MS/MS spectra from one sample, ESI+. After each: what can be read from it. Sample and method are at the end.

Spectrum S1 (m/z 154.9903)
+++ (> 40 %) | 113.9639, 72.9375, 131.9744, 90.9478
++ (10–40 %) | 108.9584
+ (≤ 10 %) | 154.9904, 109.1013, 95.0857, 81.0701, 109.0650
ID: Likely inorganic or metal-containing ion. Estimated probability 0.80. Observed at 625 s.

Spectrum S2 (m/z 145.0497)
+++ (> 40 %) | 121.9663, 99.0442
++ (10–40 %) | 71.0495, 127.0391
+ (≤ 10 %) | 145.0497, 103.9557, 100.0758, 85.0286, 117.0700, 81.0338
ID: Ion formula C6H9O4+; adduct and structure open. Observed at 627 s.

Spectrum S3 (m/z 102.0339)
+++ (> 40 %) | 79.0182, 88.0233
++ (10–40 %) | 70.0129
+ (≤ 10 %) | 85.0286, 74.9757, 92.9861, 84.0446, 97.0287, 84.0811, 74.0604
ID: Unassigned. Observed at 627 s.

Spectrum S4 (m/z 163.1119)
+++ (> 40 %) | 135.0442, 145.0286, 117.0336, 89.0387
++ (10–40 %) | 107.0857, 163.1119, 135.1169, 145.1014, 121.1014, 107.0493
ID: Ion formula C11H15O+; adduct and structure open. Observed at 627 s.

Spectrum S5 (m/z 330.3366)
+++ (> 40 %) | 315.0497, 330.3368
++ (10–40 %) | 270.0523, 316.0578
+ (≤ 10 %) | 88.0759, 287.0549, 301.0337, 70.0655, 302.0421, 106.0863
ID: Likely formula C20H40O2 ([M+NH4]+, ion C20H44NO2+). Some main peaks are unassigned, so the spectrum may be mixed. Observed at 628 s.

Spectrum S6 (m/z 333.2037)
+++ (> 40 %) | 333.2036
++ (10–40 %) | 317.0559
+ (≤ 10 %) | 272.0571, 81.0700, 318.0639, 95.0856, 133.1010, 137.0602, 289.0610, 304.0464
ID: Ion formula C18H30NaO4+; adduct and structure open. Another ion of the same compound would help confirm this. Observed at 629 s.

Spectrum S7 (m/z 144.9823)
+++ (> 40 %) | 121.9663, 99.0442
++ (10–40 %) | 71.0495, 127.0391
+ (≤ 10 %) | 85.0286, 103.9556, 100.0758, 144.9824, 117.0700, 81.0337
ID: Likely inorganic or metal-containing ion. A better scan would help confirm this. Estimated probability 0.78. Observed at 630 s.

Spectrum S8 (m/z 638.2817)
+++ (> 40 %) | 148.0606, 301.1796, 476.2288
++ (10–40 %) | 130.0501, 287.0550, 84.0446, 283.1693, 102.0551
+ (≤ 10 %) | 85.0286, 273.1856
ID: Likely formula C31H43NO13 ([M+H]+, ion C31H44NO13+). Estimated probability 0.85. Observed at 631 s.
Peak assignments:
84.0446: C4H6NO+
85.0286: C4H5O2+
102.0551: C4H8NO2+
130.0501: C5H8NO3+
148.0606: C5H10NO4+
273.1856: C18H25O2+
283.1693: C19H23O2+
287.0550: C15H11O6+
301.1796: C19H25O3+
476.2288: C25H34NO8+

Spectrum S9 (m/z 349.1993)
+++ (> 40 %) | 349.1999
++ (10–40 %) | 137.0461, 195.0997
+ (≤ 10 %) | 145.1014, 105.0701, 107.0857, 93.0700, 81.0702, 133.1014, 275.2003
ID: Likely formula C18H30O5 ([M+Na]+, ion C18H30NaO5+). Estimated probability 0.75. Observed at 632 s.
Peak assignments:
81.0702: C6H9+
93.0700: C7H9+
105.0701: C8H9+
107.0857: C8H11+
133.1014: C10H13+
145.1014: C11H13+
195.0997: C9H16NaO3+
275.2003: C18H27O2+ loss of H3NaO3
349.1999: C18H30NaO5+ (precursor)

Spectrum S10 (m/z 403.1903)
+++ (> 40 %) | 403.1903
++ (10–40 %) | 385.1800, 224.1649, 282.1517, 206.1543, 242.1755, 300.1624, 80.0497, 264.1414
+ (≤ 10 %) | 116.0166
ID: Best ion formula, uncertain: C18H31N2O6S+. Estimated probability 0.75. Observed at 637 s.
Peak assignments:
80.0497: C5H6N+
116.0166: C4H6NOS+
206.1543: C13H20NO+
224.1649: C13H22NO2+
242.1755: C13H24NO3+
264.1414: C15H22NOS+
282.1517: C15H24NO2S+
300.1624: C15H26NO3S+
385.1800: C18H29N2O5S+ loss of H2O
403.1903: C18H31N2O6S+ (precursor)

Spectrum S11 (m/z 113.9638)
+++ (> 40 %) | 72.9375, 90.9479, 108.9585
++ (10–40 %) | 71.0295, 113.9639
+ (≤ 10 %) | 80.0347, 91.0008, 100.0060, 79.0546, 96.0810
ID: Probably not a sample metabolite as such: iron adduct ion, FeC2H4NO+. Estimated probability 0.97. Observed at 641 s.

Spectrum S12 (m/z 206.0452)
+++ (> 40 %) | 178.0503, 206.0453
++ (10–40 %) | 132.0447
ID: [M+H]+ of C10H7NO4; best candidate, uncertain: xanthurenic acid, O=C(O)c1cc(O)c2cccc(O)c2n1. Likely class: Quinolines and derivatives. Estimated probability 0.65. Observed at 642 s.
Possible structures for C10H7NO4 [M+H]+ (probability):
xanthurenic acid, O=C(O)c1cc(O)c2cccc(O)c2n1 0.65
6-hydroxykynurenic acid, O=C(O)c1cc(=O)c2cc(O)ccc2[nH]1 0.04
(8-hydroxy-4-oxo-1H-quinolin-2-yl) formate, O=COc1cc(=O)c2cccc(O)c2[nH]1 0.03
something else 0.28
Peak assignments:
132.0447: C8H6NO+ loss of C2H2O3
178.0503: C9H8NO3+ loss of CO
206.0453: C10H8NO4+ (precursor)

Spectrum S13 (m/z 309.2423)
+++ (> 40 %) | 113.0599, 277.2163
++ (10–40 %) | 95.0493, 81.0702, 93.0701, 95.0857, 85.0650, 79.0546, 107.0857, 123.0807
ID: Ion formula C19H33O3+; adduct and structure open. Likely class: Fatty Acyls. A better scan would help confirm this. Estimated probability 0.96. Observed at 643 s.
Peak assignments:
79.0546: C6H7+
81.0702: C6H9+
85.0650: C5H9O+
93.0701: C7H9+
95.0493: C6H7O+
95.0857: C7H11+
107.0857: C8H11+
113.0599: C6H9O2+
123.0807: C8H11O+
277.2163: C18H29O2+ loss of CH4O

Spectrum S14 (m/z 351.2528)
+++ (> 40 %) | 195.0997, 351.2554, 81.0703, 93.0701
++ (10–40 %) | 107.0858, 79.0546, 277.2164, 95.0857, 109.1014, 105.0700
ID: Ion formula C21H35O4+; adduct and structure open. Estimated probability 0.99. Observed at 646 s.
Peak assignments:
79.0546: C6H7+
81.0703: C6H9+
93.0701: C7H9+
95.0857: C7H11+
105.0700: C8H9+
107.0858: C8H11+
109.1014: C8H13+
277.2164: C18H29O2+ loss of C3H6O2
351.2554: C21H35O4+ (precursor)

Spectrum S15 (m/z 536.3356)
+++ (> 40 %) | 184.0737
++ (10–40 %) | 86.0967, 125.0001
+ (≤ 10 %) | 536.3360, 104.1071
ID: Likely formula C26H50NO8P ([M+H]+, ion C26H51NO8P+). Likely class: Glycerophospholipids. Estimated probability 0.88. Observed at 647 s.
Peak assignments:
86.0967: C5H12N+
125.0001: C2H6O4P+
184.0737: C5H15NO4P+
536.3360: C26H51NO8P+ (precursor)

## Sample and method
Species named by the depositors: Solanum lycopersicum
Acquired on: Q Exactive
Sample: method: Scherzo column, positive ESI, Q Exactive; extract: methanol-water (1:1)
Data set: Tomato Endophyte Positive Mode
Keywords: Tomato, Endophyte
